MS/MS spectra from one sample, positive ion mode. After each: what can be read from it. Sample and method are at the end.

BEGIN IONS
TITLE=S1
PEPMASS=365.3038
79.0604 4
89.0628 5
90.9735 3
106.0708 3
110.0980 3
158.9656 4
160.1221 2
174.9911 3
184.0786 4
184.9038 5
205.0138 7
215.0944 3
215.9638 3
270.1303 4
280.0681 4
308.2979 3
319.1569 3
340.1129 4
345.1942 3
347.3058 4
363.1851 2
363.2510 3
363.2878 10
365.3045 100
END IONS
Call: Best ion formula, uncertain: C23H41O3+. This scan alone may not settle the call. It comes off at 7.5 min.

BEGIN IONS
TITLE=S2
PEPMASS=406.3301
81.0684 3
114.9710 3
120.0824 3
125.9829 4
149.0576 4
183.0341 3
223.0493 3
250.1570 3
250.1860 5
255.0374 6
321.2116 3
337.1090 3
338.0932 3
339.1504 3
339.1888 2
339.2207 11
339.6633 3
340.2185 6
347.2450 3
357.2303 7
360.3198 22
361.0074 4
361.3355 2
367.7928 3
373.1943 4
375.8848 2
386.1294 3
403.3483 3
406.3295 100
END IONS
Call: Best ion formula, uncertain: C25H44NO3+. This scan alone may not settle the call. It comes off at 7.6 min.

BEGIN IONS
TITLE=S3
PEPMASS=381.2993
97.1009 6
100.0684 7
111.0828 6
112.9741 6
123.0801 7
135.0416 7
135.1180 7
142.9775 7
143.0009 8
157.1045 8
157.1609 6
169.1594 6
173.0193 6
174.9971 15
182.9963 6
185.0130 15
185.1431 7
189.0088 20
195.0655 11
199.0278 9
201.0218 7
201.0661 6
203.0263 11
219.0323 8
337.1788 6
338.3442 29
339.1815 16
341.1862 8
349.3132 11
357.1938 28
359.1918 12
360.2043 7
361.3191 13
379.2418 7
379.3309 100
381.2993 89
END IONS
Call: Best ion formula, uncertain: C23H41O4+. This scan alone may not settle the call. Some main peaks are unassigned, so the spectrum may be mixed. It comes off at 7.6 min.

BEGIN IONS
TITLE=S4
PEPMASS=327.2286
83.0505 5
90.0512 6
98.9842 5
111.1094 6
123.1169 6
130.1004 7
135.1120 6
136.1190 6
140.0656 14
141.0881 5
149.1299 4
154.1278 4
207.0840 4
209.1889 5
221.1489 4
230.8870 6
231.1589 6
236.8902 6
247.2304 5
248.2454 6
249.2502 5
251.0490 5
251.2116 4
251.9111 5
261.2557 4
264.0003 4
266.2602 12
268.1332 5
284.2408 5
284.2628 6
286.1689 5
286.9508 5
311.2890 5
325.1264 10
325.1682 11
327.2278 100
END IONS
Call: Best ion formula, uncertain: C20H32NaO2+. This ion alone may not settle the call. It comes off at 7.6 min.

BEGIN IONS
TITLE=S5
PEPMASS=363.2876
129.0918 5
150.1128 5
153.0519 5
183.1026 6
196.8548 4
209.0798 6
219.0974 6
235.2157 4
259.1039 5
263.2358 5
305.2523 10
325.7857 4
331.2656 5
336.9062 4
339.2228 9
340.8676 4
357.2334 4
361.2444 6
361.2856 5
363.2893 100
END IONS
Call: Best ion formula, uncertain: C21H40NaO3+. This ion alone may not settle the call. It comes off at 7.6 min.

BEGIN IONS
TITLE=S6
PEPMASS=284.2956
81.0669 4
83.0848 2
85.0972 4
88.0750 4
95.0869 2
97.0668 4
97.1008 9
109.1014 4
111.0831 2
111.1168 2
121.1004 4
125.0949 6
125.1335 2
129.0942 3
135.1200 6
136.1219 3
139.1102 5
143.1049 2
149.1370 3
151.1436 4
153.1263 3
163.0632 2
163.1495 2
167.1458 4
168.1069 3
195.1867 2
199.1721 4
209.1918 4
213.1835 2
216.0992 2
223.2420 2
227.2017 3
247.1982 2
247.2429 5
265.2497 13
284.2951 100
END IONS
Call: Best ion formula, uncertain: C18H38NO+. It comes off at 7.6 min.

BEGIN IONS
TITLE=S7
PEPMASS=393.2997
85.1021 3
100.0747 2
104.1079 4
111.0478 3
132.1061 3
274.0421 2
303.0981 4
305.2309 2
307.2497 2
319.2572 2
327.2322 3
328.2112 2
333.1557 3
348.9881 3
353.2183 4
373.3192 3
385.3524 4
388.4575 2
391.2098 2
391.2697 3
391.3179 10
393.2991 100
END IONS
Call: Best ion formula, uncertain: C24H41O4+. This scan alone may not settle the call. It comes off at 7.7 min.

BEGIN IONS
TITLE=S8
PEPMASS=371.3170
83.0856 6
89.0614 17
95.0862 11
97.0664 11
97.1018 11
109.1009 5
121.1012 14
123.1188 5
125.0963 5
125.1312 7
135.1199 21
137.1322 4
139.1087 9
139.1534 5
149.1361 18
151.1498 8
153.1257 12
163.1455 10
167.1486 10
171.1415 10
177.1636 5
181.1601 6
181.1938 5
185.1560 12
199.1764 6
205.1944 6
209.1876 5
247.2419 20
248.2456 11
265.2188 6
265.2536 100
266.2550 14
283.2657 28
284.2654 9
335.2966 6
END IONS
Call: The ion is C22H43O4+. This scan alone may not settle the call. Estimated probability 0.92. It comes off at 7.7 min.
Assigned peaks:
83.0856 C6H11+
95.0862 C7H11+
97.0664 C6H9O+
97.1018 C7H13+
109.1009 C8H13+
121.1012 C9H13+
125.0963 C8H13O+
137.1322 C10H17+
151.1498 C11H19+
177.1636 C13H21+
181.1601 C12H21O+
265.2536 C18H33O+
283.2657 C18H35O2+ loss of C4H8O2
335.2966 C22H39O2+ loss of 2 H2O

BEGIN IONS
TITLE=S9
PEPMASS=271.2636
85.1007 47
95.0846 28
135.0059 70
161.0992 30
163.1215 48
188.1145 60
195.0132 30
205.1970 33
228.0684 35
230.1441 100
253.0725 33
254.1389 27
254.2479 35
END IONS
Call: Best ion formula, uncertain: C17H35O2+. It comes off at 7.8 min.

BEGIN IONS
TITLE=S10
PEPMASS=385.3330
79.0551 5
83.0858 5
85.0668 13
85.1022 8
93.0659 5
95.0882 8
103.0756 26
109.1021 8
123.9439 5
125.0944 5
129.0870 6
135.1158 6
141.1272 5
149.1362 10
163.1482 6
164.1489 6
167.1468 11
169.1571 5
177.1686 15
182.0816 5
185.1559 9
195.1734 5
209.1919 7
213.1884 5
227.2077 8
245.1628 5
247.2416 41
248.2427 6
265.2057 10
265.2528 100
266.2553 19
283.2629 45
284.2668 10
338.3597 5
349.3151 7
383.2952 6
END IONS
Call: Best ion formula, uncertain: C23H45O4+. This scan alone may not settle the call. Estimated probability 0.78. It comes off at 7.9 min.
Structure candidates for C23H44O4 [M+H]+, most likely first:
12-(oxan-2-yloxy)octadecanoic acid, CCCCCCC(CCCCCCCCCCC(=O)O)OC1CCCCO1 (10%)
12-pentanoyloxyoctadecanoic acid, CCCCCCC(CCCCCCCCCCC(=O)O)OC(=O)CCCC (4%)
something else (86%)
Assigned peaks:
79.0551 C6H7+
83.0858 C6H11+
85.1022 C6H13+
103.0756 C5H11O2+
109.1021 C8H13+
141.1272 C9H17O+
163.1482 C12H19+
195.1734 C13H23O+
209.1919 C14H25O+
265.2528 C18H33O+
283.2629 C18H35O2+

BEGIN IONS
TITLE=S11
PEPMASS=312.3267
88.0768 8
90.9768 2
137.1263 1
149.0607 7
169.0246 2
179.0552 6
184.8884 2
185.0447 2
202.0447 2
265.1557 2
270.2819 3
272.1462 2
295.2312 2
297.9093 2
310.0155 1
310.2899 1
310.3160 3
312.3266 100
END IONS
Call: Best ion formula, uncertain: C20H42NO+. It comes off at 7.9 min.

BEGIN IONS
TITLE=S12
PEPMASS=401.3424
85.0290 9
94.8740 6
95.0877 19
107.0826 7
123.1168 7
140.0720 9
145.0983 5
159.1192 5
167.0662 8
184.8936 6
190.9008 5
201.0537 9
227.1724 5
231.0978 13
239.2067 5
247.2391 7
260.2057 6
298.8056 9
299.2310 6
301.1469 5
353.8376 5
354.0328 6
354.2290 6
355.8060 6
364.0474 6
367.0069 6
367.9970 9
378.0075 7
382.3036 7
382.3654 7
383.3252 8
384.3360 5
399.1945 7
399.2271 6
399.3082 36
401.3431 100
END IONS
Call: Best ion formula, uncertain: C27H45O2+. It comes off at 8.0 min.

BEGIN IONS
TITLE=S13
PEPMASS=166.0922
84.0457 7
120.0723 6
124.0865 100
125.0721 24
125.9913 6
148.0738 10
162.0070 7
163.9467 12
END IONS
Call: Formula: undetermined. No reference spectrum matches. It comes off at 8.0 min.

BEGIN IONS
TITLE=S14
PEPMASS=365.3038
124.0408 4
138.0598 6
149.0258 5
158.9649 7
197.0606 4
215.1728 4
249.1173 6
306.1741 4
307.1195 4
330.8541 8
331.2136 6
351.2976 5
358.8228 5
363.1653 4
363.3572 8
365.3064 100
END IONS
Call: Best ion formula, uncertain: C21H42NaO3+. This ion alone may not settle the call. It comes off at 8.0 min.

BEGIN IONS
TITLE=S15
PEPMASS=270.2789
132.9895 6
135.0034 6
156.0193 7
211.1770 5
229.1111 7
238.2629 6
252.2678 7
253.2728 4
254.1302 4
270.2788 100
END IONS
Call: Best ion formula, uncertain: C17H36NO+. It comes off at 8.1 min.

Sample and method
Organism or sample type: Homo sapiens
Instrument: impact
Sample metadata: method: C18 reverse phase, ESI positive, Maxis Impact HD; extract: ethanol-water (9:1); time: day 24; clinical group: healthy; material: feces
Data set: Malawi Legume Study
